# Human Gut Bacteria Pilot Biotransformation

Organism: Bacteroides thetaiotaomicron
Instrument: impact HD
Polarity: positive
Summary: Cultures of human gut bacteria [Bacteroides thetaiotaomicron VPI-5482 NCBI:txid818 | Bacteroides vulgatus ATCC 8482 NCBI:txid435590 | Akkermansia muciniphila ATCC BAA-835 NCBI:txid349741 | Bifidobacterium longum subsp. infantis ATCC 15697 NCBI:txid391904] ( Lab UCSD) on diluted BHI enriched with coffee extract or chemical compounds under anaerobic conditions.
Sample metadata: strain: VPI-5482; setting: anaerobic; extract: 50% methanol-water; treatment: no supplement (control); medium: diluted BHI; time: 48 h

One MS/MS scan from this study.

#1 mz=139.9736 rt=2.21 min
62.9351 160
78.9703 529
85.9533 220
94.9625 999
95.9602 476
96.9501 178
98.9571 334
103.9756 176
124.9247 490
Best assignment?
Reads as inorganic or metal-containing ion. Estimated probability 0.80.
